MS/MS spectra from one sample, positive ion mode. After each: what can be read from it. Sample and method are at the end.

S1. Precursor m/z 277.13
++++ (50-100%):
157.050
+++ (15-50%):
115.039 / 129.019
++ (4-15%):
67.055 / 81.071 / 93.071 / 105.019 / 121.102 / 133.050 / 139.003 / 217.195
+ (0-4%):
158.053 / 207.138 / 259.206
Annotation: Low-mass fragments fit 157.050 C7H9O4+, 133.050 C5H9O4+, 129.019 C5H5O4+, 115.039 C5H7O3+, 105.019 C3H5O4+, 93.071 C7H9+. tR 2546 s.

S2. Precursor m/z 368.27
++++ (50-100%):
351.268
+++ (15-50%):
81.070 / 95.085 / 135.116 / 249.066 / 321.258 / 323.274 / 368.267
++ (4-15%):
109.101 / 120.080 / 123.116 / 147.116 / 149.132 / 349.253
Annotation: Low-mass fragments fit 81.070 C6H9+. tR 2542 s.

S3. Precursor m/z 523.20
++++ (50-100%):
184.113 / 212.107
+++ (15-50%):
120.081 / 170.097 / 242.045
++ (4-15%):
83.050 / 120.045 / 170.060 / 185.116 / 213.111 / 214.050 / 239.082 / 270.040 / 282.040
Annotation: Low-mass fragments fit 170.097 C12H12N+, 120.081 C8H10N+. tR 2545 s.

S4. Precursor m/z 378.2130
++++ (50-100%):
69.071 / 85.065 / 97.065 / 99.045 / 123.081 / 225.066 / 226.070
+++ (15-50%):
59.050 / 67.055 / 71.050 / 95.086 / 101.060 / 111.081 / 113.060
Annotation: Low-mass fragments fit 123.081 C8H11O+, 113.060 C6H9O2+, 111.081 C7H11O+, 101.060 C5H9O2+, 99.045 C5H7O2+, 97.065 C6H9O+, 95.086 C7H11+, 85.065 C5H9O+. tR 2544 s.

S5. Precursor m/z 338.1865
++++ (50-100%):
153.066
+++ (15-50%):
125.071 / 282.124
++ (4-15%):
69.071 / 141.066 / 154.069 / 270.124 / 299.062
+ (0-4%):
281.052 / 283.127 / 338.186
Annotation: Low-mass fragments fit 153.066 C7H9N2O2+, 141.066 C6H9N2O2+, 125.071 C6H9N2O+. tR 2545 s.

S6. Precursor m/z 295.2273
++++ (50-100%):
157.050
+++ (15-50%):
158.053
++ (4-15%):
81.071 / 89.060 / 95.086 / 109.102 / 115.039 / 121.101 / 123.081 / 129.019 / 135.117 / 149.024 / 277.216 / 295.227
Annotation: Low-mass fragments fit 135.117 C10H15+, 123.081 C8H11O+, 121.101 C9H13+, 115.039 C5H7O3+, 109.102 C8H13+, 95.086 C7H11+, 89.060 C4H9O2+. tR 2542 s.

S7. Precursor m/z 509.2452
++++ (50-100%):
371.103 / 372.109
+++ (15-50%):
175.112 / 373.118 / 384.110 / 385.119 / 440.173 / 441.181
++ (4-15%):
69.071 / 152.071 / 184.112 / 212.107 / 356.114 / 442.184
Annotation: Low-mass fragments fit 152.071 C8H10NO2+. tR 2547 s.

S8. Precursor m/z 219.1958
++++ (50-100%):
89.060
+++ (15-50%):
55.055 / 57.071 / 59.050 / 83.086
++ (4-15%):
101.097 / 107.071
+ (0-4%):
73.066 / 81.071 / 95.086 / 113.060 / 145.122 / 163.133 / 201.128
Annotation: Low-mass fragments fit 107.071 C4H11O3+, 101.097 C6H13O+, 89.060 C4H9O2+. tR 2548 s.

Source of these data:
Species: Aspergillus terreus
Mass spectrometer: Q Exactive
Study: FAC-MS A terreus
Accession: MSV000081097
